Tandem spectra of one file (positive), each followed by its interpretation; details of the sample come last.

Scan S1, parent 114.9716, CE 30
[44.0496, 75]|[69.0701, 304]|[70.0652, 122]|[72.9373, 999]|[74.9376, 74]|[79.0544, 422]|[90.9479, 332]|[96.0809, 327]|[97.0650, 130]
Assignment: Likely inorganic or metal-containing ion. A better scan would help confirm this. The spectrum may be mixed. Observed at 160 s.

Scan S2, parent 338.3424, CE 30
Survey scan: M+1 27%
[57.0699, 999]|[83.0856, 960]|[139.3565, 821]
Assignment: Ion formula probably C22H44NO+. A better scan would help confirm this. Observed at 149 s.
Peak assignments: 83.0856 C6H11+ | 57.0699 C4H9+

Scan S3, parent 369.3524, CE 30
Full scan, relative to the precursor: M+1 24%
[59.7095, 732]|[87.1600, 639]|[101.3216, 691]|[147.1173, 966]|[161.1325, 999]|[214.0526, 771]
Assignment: Ion formula probably C27H45+. Some main peaks are unassigned, so the spectrum may be mixed. Observed at 155 s.

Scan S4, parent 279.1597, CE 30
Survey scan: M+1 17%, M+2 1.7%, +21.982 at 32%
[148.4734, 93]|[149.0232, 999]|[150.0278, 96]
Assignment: C16H23O4+; most likely C16H22O4 as [M+H]+. No structure assigned. A better scan would help confirm this. Observed at 153 s.
Peak assignments: 149.0232 C8H5O3+
Ranked candidates for C16H22O4 [M+H]+: Dibutyl phthalate, CCCCOC(=O)c1ccccc1C(=O)OCCCC: 0.39 | Diisobutyl phthalate, CC(C)COC(=O)c1ccccc1C(=O)OCC(C)C: 0.04 | other: 0.57

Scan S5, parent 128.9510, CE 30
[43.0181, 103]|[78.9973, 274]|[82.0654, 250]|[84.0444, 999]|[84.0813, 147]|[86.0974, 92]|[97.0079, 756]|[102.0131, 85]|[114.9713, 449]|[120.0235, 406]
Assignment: No formula scored well. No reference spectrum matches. Observed at 155 s.

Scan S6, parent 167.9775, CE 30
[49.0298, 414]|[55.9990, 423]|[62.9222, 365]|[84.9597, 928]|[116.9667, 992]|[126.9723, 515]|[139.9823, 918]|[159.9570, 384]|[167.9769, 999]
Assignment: Likely inorganic or metal-containing ion. Observed at 156 s.

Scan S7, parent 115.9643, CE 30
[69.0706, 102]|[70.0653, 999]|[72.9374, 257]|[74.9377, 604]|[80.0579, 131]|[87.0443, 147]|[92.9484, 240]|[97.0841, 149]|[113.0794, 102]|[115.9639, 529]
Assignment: Likely inorganic or metal-containing ion. A better scan would help confirm this. The spectrum may be mixed. Observed at 161 s.

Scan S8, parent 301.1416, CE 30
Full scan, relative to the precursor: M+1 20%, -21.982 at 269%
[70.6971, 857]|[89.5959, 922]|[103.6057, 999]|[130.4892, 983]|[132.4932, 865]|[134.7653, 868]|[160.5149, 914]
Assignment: Ion formula C16H22NaO4+; adduct and structure open. This ion alone may not settle the call. Some main peaks are unassigned, so the spectrum may be mixed. Observed at 160 s.

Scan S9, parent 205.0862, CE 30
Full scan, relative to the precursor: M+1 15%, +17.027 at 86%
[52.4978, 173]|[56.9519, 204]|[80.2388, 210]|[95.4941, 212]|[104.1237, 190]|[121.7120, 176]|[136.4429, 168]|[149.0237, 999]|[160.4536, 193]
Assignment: Ion formula C12H13O3+; adduct and structure open. Some main peaks are unassigned, so the spectrum may be mixed. Observed at 145 s.

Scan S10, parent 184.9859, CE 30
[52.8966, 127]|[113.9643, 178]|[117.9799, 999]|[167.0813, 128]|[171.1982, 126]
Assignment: Likely inorganic or metal-containing ion. The spectrum may be mixed. Observed at 153 s.

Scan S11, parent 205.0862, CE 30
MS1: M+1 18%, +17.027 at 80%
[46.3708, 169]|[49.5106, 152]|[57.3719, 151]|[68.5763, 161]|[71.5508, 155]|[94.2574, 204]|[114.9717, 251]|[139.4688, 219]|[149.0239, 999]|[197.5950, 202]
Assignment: Ion formula C12H13O3+; adduct and structure open. A better scan would help confirm this. Some main peaks are unassigned, so the spectrum may be mixed. Observed at 158 s.

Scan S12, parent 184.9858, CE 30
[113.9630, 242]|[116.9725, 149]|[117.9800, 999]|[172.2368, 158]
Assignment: Likely inorganic or metal-containing ion. A better scan would help confirm this. The spectrum may be mixed. Observed at 158 s.

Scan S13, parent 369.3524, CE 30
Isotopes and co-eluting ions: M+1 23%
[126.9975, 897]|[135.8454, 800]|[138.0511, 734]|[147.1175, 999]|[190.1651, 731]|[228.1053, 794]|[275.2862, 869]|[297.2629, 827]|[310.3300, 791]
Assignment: Ion formula probably C27H45+. A better scan would help confirm this. Some main peaks are unassigned, so the spectrum may be mixed. Observed at 145 s.

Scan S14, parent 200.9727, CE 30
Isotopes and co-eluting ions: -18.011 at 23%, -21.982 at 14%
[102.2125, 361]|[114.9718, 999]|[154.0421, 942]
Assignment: Likely inorganic or metal-containing ion. A better scan would help confirm this. Observed at 154 s.

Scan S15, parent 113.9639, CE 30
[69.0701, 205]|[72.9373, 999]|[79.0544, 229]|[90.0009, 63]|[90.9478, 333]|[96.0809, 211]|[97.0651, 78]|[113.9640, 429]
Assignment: Reads as iron adduct ion (FeC2H4NO+). The spectrum may be mixed. Observed at 160 s.

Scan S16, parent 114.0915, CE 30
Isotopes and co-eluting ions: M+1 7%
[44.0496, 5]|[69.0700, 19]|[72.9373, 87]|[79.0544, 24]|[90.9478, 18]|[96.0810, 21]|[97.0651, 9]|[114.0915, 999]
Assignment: C6H12NO+; most likely C6H11NO as [M+H]+. No structure assigned. Observed at 161 s.

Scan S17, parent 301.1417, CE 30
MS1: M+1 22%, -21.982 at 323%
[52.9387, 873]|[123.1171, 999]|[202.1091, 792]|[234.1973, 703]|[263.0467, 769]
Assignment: Ion formula C16H22NaO4+; adduct and structure open. This ion alone may not settle the call. Some main peaks are unassigned, so the spectrum may be mixed. Observed at 156 s.

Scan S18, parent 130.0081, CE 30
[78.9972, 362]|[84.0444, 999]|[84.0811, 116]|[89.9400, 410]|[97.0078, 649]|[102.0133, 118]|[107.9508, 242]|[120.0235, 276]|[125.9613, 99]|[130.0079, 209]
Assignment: Reads as aluminium adduct ion (AlC3H5NO3+). The spectrum may be mixed. Observed at 159 s.

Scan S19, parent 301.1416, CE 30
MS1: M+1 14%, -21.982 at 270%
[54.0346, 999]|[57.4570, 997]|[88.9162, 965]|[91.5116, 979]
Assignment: Ion formula C16H22NaO4+; adduct and structure open. This ion alone may not settle the call. Some main peaks are unassigned, so the spectrum may be mixed. Observed at 147 s.

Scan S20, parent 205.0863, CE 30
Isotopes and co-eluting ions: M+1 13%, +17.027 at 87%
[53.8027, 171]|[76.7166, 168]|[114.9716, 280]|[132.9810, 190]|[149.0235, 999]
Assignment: Ion formula C12H13O3+; adduct and structure open. Observed at 153 s.
Peak assignments: 149.0235 C8H5O3+
Ranked candidates for C12H14O4 [M+H-H2O]+: Monobutyl phthalate, CCCCOC(=O)c1ccccc1C(=O)O: 0.14 | other: 0.86

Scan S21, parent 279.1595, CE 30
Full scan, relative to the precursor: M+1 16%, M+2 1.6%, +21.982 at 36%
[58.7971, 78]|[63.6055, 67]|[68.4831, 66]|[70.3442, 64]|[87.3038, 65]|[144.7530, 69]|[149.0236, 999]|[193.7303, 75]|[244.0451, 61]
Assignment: C16H23O4+; most likely C16H22O4 as [M+H]+. No structure assigned. A better scan would help confirm this. Observed at 145 s.
Peak assignments: 149.0236 C8H5O3+
Ranked candidates for C16H22O4 [M+H]+: Dibutyl phthalate, CCCCOC(=O)c1ccccc1C(=O)OCCCC: 0.39 | Diisobutyl phthalate, CC(C)COC(=O)c1ccccc1C(=O)OCC(C)C: 0.04 | other: 0.57

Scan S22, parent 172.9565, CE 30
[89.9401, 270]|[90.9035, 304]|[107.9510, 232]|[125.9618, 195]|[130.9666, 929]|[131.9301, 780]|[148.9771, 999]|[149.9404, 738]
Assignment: Likely inorganic or metal-containing ion. The spectrum may be mixed. Observed at 145 s.

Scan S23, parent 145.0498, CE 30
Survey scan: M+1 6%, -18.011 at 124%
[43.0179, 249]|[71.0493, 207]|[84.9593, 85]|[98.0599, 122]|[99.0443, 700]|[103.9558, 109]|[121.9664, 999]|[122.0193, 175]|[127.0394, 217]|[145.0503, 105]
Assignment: Ion formula C6H9O4+; adduct and structure open. Observed at 152 s.

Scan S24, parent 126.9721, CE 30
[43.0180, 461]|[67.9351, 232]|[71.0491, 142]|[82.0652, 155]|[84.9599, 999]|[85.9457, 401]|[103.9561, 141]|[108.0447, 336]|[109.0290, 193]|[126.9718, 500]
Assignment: Likely inorganic or metal-containing ion. The spectrum may be mixed. Observed at 151 s.

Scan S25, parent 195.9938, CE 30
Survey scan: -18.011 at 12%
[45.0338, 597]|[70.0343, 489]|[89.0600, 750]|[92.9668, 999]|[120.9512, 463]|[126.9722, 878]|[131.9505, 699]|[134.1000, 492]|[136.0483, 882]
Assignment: Likely inorganic or metal-containing ion. A better scan would help confirm this. Observed at 148 s.

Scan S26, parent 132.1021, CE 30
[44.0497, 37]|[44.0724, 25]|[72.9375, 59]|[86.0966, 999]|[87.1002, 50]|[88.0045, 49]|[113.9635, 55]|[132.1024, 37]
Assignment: Tentatively Leucine, CC(C)CC(N)C(=O)O or a related isomer (C6H13NO2, [M+H]+). The spectrum may be mixed. Observed at 159 s.
Peak assignments: 132.1024 C6H14NO2+ (precursor) | 86.0966 C5H12N+
Ranked candidates for C6H13NO2 [M+H]+: Leucine, CC(C)CC(N)C(=O)O: 0.61 | Isoleucine, CCC(C)C(N)C(=O)O: 0.07 | other: 0.32

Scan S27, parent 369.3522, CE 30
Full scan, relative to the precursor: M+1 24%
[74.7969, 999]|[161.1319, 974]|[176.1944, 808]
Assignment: Ion formula probably C27H45+. A better scan would help confirm this. Some main peaks are unassigned, so the spectrum may be mixed. Observed at 151 s.

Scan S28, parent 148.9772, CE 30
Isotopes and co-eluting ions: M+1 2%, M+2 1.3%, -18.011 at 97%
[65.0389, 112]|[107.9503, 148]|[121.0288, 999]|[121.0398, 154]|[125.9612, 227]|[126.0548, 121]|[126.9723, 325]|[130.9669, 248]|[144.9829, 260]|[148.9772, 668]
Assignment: Reads as iron adduct ion (FeC3H6N2Na+). A better scan would help confirm this. Observed at 150 s.

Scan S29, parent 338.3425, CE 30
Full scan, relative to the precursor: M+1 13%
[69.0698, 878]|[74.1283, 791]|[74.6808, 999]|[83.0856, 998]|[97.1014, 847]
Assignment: Ion formula C22H44NO+; adduct and structure open. Observed at 154 s.
Peak assignments: 97.1014 C7H13+ | 83.0856 C6H11+ | 69.0698 C5H9+

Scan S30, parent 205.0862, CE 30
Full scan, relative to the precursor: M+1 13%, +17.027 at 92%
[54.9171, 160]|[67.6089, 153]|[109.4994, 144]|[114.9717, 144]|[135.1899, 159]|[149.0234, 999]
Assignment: Ion formula C12H13O3+; adduct and structure open. Observed at 149 s.
Peak assignments: 149.0234 C8H5O3+
Ranked candidates for C12H14O4 [M+H-H2O]+: Monobutyl phthalate, CCCCOC(=O)c1ccccc1C(=O)O: 0.14 | other: 0.86

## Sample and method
Organism: Chryseobacterium timonianum
MS platform: Thermo Orbitrap Exploris 120
Study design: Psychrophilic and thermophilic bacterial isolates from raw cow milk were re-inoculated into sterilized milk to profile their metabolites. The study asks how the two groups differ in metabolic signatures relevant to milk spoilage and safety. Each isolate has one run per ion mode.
Strain: isolate G5
Treatment: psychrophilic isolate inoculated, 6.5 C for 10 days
Group: psychrophile
Method: positive ion mode
Material: sterilized milk culture
Data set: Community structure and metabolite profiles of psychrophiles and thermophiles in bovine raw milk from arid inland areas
